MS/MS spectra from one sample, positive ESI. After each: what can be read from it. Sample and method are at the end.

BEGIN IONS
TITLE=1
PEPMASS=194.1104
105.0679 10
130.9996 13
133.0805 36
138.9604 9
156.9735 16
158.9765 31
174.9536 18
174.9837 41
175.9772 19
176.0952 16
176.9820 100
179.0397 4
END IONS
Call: Likely inorganic or metal-containing ion. This scan alone may not settle the call. (p = 0.78). Retention 4.2 min.

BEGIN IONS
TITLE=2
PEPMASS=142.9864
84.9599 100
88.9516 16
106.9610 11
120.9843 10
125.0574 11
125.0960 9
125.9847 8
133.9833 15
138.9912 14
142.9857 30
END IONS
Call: Likely inorganic or metal-containing ion. (p = 0.80). Retention 4.2 min.

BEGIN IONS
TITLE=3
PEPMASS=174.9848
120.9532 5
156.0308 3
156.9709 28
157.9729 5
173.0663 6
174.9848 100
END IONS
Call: Likely inorganic or metal-containing ion. This scan alone may not settle the call. (p = 0.77). Retention 4.2 min.

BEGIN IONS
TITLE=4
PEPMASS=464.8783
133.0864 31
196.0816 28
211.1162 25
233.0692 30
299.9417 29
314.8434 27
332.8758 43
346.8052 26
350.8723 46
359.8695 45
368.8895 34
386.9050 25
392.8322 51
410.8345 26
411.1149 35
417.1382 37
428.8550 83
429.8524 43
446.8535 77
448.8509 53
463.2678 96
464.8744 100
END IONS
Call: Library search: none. No formula scored well. Precursor loses 2 H2O to 428.8550. Retention 4.2 min.

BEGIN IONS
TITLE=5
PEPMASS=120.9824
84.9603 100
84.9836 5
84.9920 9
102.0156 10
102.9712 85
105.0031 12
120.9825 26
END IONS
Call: Likely inorganic or metal-containing ion. This scan alone may not settle the call. (p = 0.74). Retention 4.3 min.

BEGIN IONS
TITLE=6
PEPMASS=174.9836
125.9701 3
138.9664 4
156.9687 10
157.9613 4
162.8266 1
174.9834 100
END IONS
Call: Likely inorganic or metal-containing ion. This scan alone may not settle the call. (p = 0.76). Retention 4.3 min.

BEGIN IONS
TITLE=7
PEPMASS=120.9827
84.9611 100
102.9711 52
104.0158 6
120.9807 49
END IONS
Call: Likely inorganic or metal-containing ion. This scan alone may not settle the call. (p = 0.67). Retention 4.3 min.

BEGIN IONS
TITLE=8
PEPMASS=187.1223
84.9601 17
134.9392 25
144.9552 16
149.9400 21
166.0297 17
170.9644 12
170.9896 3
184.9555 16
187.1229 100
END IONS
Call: Tentative composition C10H16N2Na+. Another ion of the same compound would help confirm this. Retention 4.3 min.

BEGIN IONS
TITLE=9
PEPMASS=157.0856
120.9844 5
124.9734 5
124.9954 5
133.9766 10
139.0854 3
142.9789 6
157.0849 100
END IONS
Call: Tentative composition C6H14NaO3+. This scan alone may not settle the call. Retention 4.3 min.

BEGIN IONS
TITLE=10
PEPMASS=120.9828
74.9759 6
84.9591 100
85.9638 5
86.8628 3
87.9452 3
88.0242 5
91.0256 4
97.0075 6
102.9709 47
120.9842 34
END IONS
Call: Likely inorganic or metal-containing ion. This scan alone may not settle the call. (p = 0.65). Retention 4.3 min.

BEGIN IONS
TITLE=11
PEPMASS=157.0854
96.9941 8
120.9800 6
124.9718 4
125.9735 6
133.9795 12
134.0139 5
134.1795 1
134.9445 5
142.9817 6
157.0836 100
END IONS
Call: Tentative composition C6H14NaO3+. This scan alone may not settle the call. Retention 4.3 min.

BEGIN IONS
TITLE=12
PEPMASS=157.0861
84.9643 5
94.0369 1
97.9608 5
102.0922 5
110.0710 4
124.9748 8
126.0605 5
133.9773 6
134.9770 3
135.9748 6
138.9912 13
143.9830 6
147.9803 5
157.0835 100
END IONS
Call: Likely inorganic or metal-containing ion. This scan alone may not settle the call. (p = 0.60). Retention 4.4 min.

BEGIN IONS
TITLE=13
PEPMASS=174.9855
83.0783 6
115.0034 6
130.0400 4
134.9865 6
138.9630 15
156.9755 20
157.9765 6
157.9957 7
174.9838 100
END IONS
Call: Likely inorganic or metal-containing ion. (p = 0.80). Retention 4.4 min.

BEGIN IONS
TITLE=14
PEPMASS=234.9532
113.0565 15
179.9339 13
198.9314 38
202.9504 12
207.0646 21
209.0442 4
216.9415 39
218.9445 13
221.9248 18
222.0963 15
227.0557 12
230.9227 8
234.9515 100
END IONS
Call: Likely inorganic or metal-containing ion. This scan alone may not settle the call. (p = 0.75). Retention 4.4 min.

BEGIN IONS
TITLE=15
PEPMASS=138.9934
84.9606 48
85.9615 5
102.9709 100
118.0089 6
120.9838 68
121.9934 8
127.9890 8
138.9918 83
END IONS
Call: Likely calcium adduct ion: CaCH7O5+. (p = 0.79). Retention 4.4 min.

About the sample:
Source: Homo sapiens
Instrument: maXis
Clinical group: healthy
Method: C18 reverse phase, ESI positive, maXis
Material: facial skin swab
Extract: ethanol-water 1:1
Data set: Shiseido skin samples
Accession: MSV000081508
